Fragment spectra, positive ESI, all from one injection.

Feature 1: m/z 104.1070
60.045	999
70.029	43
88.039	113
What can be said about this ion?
Tentative composition C5H14NO+. Estimated probability 0.82. Observed at 11.3 min.
Assigned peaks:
60.045 = C2H6NO+ (C3H8 lost)
Structure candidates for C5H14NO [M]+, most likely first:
Choline, C[N+](C)(C)CCO (24%)
none of these (76%)

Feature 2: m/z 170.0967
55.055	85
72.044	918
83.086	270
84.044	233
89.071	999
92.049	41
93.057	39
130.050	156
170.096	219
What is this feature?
Composition C12H12N+; not identified further. Some main peaks are unassigned, so the spectrum may be mixed. Observed at 11.1 min.

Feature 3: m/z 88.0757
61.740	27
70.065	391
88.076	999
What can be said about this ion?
Ion C4H10NO+, likely [M+H]+ of C4H9NO; structure open. This scan alone may not settle the call. Estimated probability 0.90. Observed at 2.7 min.
Assigned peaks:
88.076 = C4H10NO+ precursor
70.065 = C4H8N+ (H2O lost)
Structure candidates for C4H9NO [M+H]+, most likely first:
2-(1-Aziridinyl)ethanol, OCCN1CC1 (24%)
(1-methylaziridin-2-yl)methanol, CN1CC1CO (4%)
3-aminobut-3-en-2-ol, C=C(N)C(C)O (3%)
none of these (69%)

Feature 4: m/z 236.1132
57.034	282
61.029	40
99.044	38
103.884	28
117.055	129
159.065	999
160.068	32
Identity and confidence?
Likely triacetin, CC(=O)OCC(COC(C)=O)OC(C)=O (C9H14O6, [M+NH4]+). Estimated probability 0.79. Observed at 12.3 min.
Assigned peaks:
159.065 = C7H11O4+ (C2H7NO2 lost)
117.055 = C5H9O3+
57.034 = C3H5O+
Structure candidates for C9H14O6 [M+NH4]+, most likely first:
triacetin, CC(=O)OCC(COC(C)=O)OC(C)=O (79%)
none of these (21%)

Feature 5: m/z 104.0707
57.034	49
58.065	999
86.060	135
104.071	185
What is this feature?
Likely 3-aminoisobutanoic acid, CC(CN)C(=O)O (C4H9NO2, [M+H]+). Estimated probability 0.70. Observed at 9.5 min.
Assigned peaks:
104.071 = C4H10NO2+ precursor
86.060 = C4H8NO+ (H2O lost)
58.065 = C3H8N+ (CH2O2 lost)
57.034 = C3H5O+ (CH5NO lost)
Structure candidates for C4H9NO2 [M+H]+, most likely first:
3-aminoisobutanoic acid, CC(CN)C(=O)O (70%)
none of these (30%)

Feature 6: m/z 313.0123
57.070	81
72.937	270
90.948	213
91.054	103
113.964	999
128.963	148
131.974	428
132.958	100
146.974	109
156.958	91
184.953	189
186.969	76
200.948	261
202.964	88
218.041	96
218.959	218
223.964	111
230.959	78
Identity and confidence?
Reads as inorganic or metal-containing ion. Estimated probability 0.80. Observed at 5.3 min.

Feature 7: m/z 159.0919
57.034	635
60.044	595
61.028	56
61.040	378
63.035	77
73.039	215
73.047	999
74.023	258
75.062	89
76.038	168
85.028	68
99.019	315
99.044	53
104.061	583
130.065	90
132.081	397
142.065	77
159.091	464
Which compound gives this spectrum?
Tentative composition C10H11N2+. This spectrum alone may not be enough to confirm it. Some main peaks are unassigned, so the spectrum may be mixed. Observed at 6.4 min.

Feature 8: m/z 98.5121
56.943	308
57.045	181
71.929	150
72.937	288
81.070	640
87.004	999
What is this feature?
No annotation. Observed at 5.2 min.

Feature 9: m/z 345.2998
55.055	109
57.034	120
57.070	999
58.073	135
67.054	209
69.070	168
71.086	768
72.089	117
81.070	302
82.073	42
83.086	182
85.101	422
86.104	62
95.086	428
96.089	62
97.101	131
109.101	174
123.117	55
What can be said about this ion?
Tentatively the lipid MG 17:0 (C20H40O4, [M+H]+). Estimated probability 0.70. Observed at 2.0 min.
Assigned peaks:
123.117 = C9H15+
109.101 = C8H13+
97.101 = C7H13+
95.086 = C7H11+
85.101 = C6H13+
83.086 = C6H11+
81.070 = C6H9+
71.086 = C5H11+
69.070 = C5H9+
67.054 = C5H7+
57.070 = C4H9+
57.034 = C3H5O+
55.055 = C4H7+

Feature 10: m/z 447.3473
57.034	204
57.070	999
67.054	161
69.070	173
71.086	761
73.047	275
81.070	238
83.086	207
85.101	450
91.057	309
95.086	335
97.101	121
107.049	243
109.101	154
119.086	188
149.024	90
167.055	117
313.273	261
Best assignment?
Ion C28H47O4+, likely [M+H]+ of C28H46O4; structure open. Estimated probability 0.81. Observed at 2.0 min.
Assigned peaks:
313.273 = C19H37O3+
149.024 = C8H5O3+
119.086 = C9H11+
109.101 = C8H13+
107.049 = C7H7O+
97.101 = C7H13+
95.086 = C7H11+
85.101 = C6H13+
83.086 = C6H11+
81.070 = C6H9+
71.086 = C5H11+
69.070 = C5H9+
67.054 = C5H7+
57.070 = C4H9+
57.034 = C3H5O+

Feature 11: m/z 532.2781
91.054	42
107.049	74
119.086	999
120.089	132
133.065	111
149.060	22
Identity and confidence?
By mass alone: 119.086 C9H11+, 107.049 C7H7O+. Observed at 2.0 min.

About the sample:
Organism: Mus musculus
Preparation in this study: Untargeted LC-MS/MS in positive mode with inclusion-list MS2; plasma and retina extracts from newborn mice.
Study design: Study of how hypoxia-inducible factor 1 mediated protection against oxygen-induced retinopathy in newborn mice involves serine and 1-carbon metabolism. Untargeted metabolite profiling compares mice given a hypoxia mimetic with controls, in plasma and retina.
Material: retina
Method: positive mode LC-MS/MS
Dataset: MetaboLights MTBLS856 - GNPS Serine and 1-carbon metabolism are required for HIF-mediated protection against retinopathy of prematurity.
Tags: GNPS Metabolomics MetaboLights
